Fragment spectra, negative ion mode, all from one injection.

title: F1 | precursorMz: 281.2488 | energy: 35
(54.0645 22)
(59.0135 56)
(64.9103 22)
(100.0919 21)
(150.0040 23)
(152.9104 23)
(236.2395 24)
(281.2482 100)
Tentative composition C18H33O2-. Eluted at 751 s.

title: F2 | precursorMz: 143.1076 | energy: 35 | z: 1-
(59.0135 100) "C2H3O2- loss of C6H12"
(78.9884 3)
(80.9163 5)
(143.1073 35) "precursor"
C8H15O2-; most likely C8H16O2 as [M-H]-. No structure assigned. Eluted at 751 s.
Possible structures for C8H16O2 [M-H]- (probability): Hexyl acetate, CCCCCCOC(C)=O 0.25 | not listed 0.75

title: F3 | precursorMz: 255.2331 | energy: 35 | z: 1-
(59.0135 100) "C2H3O2-"
(76.0972 2)
(156.9905 4)
(171.1470 3)
(255.2326 70) "precursor"
C16H31O2-; most likely C16H32O2 as [M-H]-. No structure assigned. Eluted at 751 s.
Possible structures for C16H32O2 [M-H]- (probability): tetradecan-2-yl acetate, CCCCCCCCCCCCC(C)OC(C)=O 0.05 | Tetradecyl acetate, CCCCCCCCCCCCCCOC(C)=O 0.05 | tetradecan-6-yl acetate, CCCCCCCCC(CCCCC)OC(C)=O 0.03 | not listed 0.87

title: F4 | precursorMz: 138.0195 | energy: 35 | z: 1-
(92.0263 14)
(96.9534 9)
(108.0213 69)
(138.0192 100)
C6H4NO3-; most likely C6H5NO3 as [M-H]-. No structure assigned. Eluted at 752 s.

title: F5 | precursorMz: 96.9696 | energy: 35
(60.9928 100) "CHO3- loss of HCl"
(78.9587 83) "CClO2- loss of H2O"
(82.0574 9)
(88.0360 8)
CH2ClO3-; most likely CH3ClO3 as [M-H]-. No structure assigned. A better scan would help confirm this. Eluted at 752 s.
Possible structures (probability): chloromethanetriol, OC(O)(O)Cl as [M-H]- 0.21 | Carbonic acid, O=C(O)O as [M+Cl]- 0.06 | not listed 0.73

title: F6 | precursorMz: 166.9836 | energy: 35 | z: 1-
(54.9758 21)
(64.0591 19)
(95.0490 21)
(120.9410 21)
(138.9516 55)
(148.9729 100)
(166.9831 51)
Likely inorganic or metal-containing ion. A better scan would help confirm this. Eluted at 752 s.

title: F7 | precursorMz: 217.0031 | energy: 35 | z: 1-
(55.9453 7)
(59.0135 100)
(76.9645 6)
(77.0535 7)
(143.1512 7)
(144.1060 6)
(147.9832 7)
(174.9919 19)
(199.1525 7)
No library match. Ranked ion formulas (unconfirmed): C4H11O6P2- (31% of fragment height). Mass differences fit C2H2O to 174.9919. Eluted at 752 s.

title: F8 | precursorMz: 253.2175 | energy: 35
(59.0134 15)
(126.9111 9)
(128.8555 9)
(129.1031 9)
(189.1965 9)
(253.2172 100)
Tentative composition C16H29O2-. Eluted at 752 s.

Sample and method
Source: Vibrio cholerae
Instrument: Thermo Fusion Orbitrap
Run details: material: bacterial cells; method: hilic neg; strain: N16961 background
Study: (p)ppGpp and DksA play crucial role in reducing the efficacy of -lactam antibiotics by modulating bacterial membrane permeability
